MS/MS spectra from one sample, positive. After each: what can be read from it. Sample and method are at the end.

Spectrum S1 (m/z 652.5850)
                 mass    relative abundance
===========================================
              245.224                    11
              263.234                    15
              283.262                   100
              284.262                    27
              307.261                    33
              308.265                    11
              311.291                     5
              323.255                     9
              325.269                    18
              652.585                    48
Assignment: Likely formula C40H74O5 ([M+NH4]+, ion C40H78NO5+). (p = 0.74). Retention time: 10.8 min.
Candidates for C40H74O5 [M+NH4]+, with the chance of each: CCCCCC=CCC=CCCCCCCCC(=O)OCCOCCOC(=O)CCCCCCCCCCCCCCCCC (in silico) 0.16; none of these 0.84
Assigned peaks: 652.585: precursor; 323.255: C20H35O3+; 311.291: C20H39O2+; 307.261: C20H35O2+; 283.262: C18H35O2+; 263.234: C18H31O+; 245.224: C18H29+

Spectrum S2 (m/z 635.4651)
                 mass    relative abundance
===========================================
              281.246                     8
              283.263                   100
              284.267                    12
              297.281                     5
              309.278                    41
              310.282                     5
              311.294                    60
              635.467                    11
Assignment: Tentative composition C34H67O10+. (p = 0.61). Retention time: 12.9 min.
Candidates for C34H66O10 [M+H]+, with the chance of each: CCCCCCCCC=CCCCCCCCC(=O)OCCOCCOCCOCCOCCOCCOCCOCCO 0.12; none of these 0.88
Assigned peaks: 635.467: precursor; 311.294: C20H39O2+; 309.278: C20H37O2+; 297.281: C19H37O2+; 283.263: C18H35O2+; 281.246: C18H33O2+

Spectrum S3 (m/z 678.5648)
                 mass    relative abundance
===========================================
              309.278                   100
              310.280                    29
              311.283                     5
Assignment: Tentative composition C41H76NO6+. (p = 0.70). Retention time: 13.8 min.
Assigned peaks: 309.278: C20H37O2+

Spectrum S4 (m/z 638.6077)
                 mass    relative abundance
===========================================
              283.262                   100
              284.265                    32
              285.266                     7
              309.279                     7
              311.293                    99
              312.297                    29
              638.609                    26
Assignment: Tentative composition C40H80NO4+. (p = 0.85). Retention time: 14.1 min.
Assigned peaks: 638.609: precursor; 311.293: C20H39O2+; 309.279: C20H37O2+; 283.262: C18H35O2+

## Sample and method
Source given for the study: Homo sapiens
MS platform: maXis
This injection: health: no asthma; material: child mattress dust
Dataset: Mattress Dust
